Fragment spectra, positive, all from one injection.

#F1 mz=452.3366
+, up to 10%: [61.0401, 81.0701 [C6H9+], 93.0699, 95.0855 [C7H11+], 107.0856 [C8H11+], 109.1012 [C8H13+], 119.0856, 121.1012 [C9H13+], 133.1011, 135.1169 [C10H15+], 147.1168 [C11H15+], 149.1326 [C11H17+], 161.1326 [C12H17+], 163.1481 [C12H19+], 167.1071, 175.1482 [C13H19+], 181.1224, 187.1484, 189.1639 [C14H21+], 195.1380 [C12H19O2+], 201.1640, 203.1794, 207.1381, 215.1797 [C16H23+], 221.1538 [C14H21O2+], 229.1949 [C17H25+], 235.1690, 243.2108 [C18H27+], 247.1695 [C16H23O2+], 261.1847, 275.2004 [C18H27O2+ loss of C8H19NO3], 321.2574 [C24H33+ loss of C2H13NO5], 358.2823]
++, 10 to 50%: [60.0448, 339.2685 [C24H35O+ loss of C2H11NO4]]
+++, over 50%: [357.2792 [C24H37O2+ loss of C2H9NO3]]
Call: Tentatively CC(=O)OC1CCC2(C)C(CCC3C2CC(O)C2(C)C(C(C)CCC(=O)O)CCC32)C1 or a related isomer (C26H42O5, [M+NH4]+). Likely class: Steroids and steroid derivatives. (p = 0.51). RT = 5.7 min.
Ranked candidates for C26H42O5 [M+NH4]+: 0.11 CC(=O)OC1CC2CC(O)CCC2(C)C2CCC3(C)C(C(C)CCC(=O)O)CCC3C12; 0.10 CC(=O)OC1CCC2(C)C(CCC3C2CC(O)C2(C)C(C(C)CCC(=O)O)CCC32)C1; 0.09 CC(=O)OC1CCC2(C)C(C1)CC(O)C1C2CCC2(C)C(C(C)CCC(=O)O)CCC12; 0.05 CC(=O)OC1CC2C(CCC3CC(O)CCC32C)C2CCC(C(C)CCC(=O)O)C12C; 0.65 not listed

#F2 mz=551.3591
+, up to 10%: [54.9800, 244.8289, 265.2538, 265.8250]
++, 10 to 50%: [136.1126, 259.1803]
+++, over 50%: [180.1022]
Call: Low-mass fragments fit 136.1126 C9H14N+. Candidate ion formulas, none certain: C32H47N4O4+ (score 0.13, explains 80%). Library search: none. RT = 5.8 min

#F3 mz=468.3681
+, up to 10%: [81.0699 [C6H9+], 95.0857 [C7H11+], 95.9273, 119.0860 [C9H11+], 145.1013 [C11H13+], 159.1173 [C12H15+], 186.0993, 231.1752, 416.3235]
++, 10 to 50%: [398.3136, 415.3232]
+++, over 50%: [397.3109 [C27H41O2+ loss of H9NO3]]
Call: Likely trihydroxycholestanoic acid, CC(CCCC(C)C1CCC2C3C(O)CC4CC(O)CCC4(C)C3CC(O)C12C)C(=O)O or a close isomer (C27H46O5, [M+NH4]+). Likely class: Steroids and steroid derivatives. (p = 0.79). RT = 5.8 min.
Ranked candidates for C27H46O5 [M+NH4]+: 0.44 trihydroxycholestanoic acid, CC(CCCC(C)C1CCC2C3C(O)CC4CC(O)CCC4(C)C3CC(O)C12C)C(=O)O; 0.09 CCC1C(O)C2C(CC(O)C3(C)C(C(C)CC(C)C(=O)O)CCC23)C2(C)CCC(O)CC12; 0.06 3alpha,7alpha,24-trihydroxy-5beta-cholestan-26-oic acid, CC(CCC(O)C(C)C(=O)O)C1CCC2C3C(O)CC4CC(O)CCC4(C)C3CCC12C; 0.05 1beta,3alpha,7alpha-trihydroxy-5beta-cholestan-26-oic acid, CC(CCCC(C)C1CCC2C3C(O)CC4CC(O)CC(O)C4(C)C3CCC12C)C(=O)O; 0.05 CCCC1C(O)C2C(CC(O)C3(C)C(C(C)CCC(=O)O)CCC23)C2(C)CCC(O)CC12; 0.31 not listed

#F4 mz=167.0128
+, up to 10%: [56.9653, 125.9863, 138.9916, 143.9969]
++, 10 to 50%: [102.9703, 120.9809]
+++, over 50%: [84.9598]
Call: Likely inorganic or metal-containing ion. (p = 0.80). RT = 5.8 min

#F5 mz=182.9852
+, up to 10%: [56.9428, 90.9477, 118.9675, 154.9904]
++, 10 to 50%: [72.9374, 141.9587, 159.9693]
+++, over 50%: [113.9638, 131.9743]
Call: Likely inorganic or metal-containing ion. (p = 0.80). RT = 5.8 min

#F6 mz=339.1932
++, 10 to 50%: [322.1856, 339.1933 [C20H28NaO3+ precursor]]
+++, over 50%: [321.1824 [C20H26NaO2+ loss of H2O]]
Call: Tentative composition C20H28NaO3+. (p = 0.64). RT = 5.8 min

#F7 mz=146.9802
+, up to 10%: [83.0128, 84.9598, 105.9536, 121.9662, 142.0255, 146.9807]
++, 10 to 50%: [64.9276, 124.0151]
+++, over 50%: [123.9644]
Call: Likely inorganic or metal-containing ion. A better scan would help confirm this. (p = 0.78). RT = 5.8 min

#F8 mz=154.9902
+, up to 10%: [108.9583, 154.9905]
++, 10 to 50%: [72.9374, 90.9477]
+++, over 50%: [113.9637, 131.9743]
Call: Likely inorganic or metal-containing ion. (p = 0.80). RT = 5.8 min

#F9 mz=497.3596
+, up to 10%: [107.0856 [C8H11+], 123.1169 [C9H15+], 125.0964 [C8H13O+], 140.9971, 219.2110 [C16H27+], 233.1540 [C15H21O2+], 372.7377, 436.0849]
++, 10 to 50%: [93.0699 [C7H9+], 95.0855 [C7H11+], 149.0964 [C10H13O+], 329.2460]
+++, over 50%: [497.3588 [C30H50NaO4+ precursor]]
Call: Tentative composition C30H50NaO4+. This ion alone may not settle the call. (p = 0.68). RT = 5.9 min

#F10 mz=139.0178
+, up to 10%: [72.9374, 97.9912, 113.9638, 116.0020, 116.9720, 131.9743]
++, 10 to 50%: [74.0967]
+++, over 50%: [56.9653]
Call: Likely inorganic or metal-containing ion. (p = 0.80). RT = 5.9 min

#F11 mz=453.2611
+, up to 10%: [50.9893, 57.0705 [C4H9+], 71.0857 [C5H11+], 79.0418, 83.0856 [C6H11+], 85.1013 [C6H13+], 98.9843 [H4O4P+], 107.0855 [C8H11+], 109.1017 [C8H13+], 123.1169 [C9H15+], 144.9501, 147.8974, 163.1122 [C11H15O+], 199.7842, 220.8334, 300.2604, 342.0675, 435.2504 [C21H40O7P+ loss of H2O]]
++, 10 to 50%: [81.0700 [C6H9+], 95.0855 [C7H11+]]
+++, over 50%: [155.0103 [C3H8O5P+], 299.2574 [C18H35O3+ loss of C3H7O5P]]
Call: Tentative composition C21H42O8P+. Likely class: Glycerophospholipids. (p = 0.70). RT = 5.9 min

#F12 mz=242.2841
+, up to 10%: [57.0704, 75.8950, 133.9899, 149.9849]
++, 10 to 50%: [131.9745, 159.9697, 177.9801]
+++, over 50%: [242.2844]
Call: Composition C16H36N+; not identified further. RT = 5.9 min

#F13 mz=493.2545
+, up to 10%: [52.0812, 57.0705 [C4H9+], 71.0858 [C5H11+], 83.0857 [C6H11+], 92.8598, 95.0856 [C7H11+], 97.1010 [C7H13+], 107.0853, 109.1014 [C8H13+], 142.0500, 142.9657, 184.0729, 188.1115, 253.1940, 284.0283, 313.9220, 392.6907, 439.3251, 444.9010]
++, 10 to 50%: [81.0700 [C6H9+], 299.2589 [C18H35O3+ loss of C3H8NaO6P]]
+++, over 50%: [195.0031 [C3H9NaO6P+]]
Call: Probably LPG 15:0, C21H43O9P, as [M+Na]+. (p = 0.87). RT = 5.9 min

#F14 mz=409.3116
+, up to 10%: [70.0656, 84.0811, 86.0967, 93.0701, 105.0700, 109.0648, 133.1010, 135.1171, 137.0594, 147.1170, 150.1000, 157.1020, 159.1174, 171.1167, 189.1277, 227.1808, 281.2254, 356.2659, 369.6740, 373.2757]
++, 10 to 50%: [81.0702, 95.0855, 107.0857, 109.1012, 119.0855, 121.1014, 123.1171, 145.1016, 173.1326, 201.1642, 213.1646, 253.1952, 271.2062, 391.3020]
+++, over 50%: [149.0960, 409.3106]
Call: Losses from the precursor: H2O to 391.3020. Low-mass fragments fit 173.1326 C13H17+, 171.1167 C13H15+, 159.1174 C12H15+, 157.1020 C12H13+, 149.0960 C10H13O+, 147.1170 C11H15+, 145.1016 C11H13+, 135.1171 C10H15+, 133.1010 C10H13+, 123.1171 C9H15+, 121.1014 C9H13+, 119.0855 C9H11+, 109.1012 C8H13+, 109.0648 C7H9O+, 107.0857 C8H11+, 105.0700 C8H9+, 95.0855 C7H11+, 93.0701 C7H9+, 86.0967 C5H12N+, 84.0811 C5H10N+, 81.0702 C6H9+, 70.0656 C4H8N+. No confident formula. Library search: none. RT = 5.9 min

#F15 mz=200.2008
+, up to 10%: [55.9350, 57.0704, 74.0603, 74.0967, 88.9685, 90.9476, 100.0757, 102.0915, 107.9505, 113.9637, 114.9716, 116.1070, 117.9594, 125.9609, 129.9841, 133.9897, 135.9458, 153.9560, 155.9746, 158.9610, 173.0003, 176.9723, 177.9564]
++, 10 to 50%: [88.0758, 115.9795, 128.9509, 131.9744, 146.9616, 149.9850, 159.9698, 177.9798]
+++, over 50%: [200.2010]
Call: Composition C12H26NO+; not identified further. A better scan would help confirm this. Much of the strong signal is not assigned to this ion. RT = 6.0 min

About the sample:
Sample origin: Rattus norvegicus
Acquired on: maXis
Study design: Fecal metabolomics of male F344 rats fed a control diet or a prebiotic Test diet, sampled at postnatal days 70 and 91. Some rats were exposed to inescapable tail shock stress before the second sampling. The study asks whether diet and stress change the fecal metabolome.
Material: feces
Method: C18 reverse-phase LC-MS/MS, positive polarity
Project: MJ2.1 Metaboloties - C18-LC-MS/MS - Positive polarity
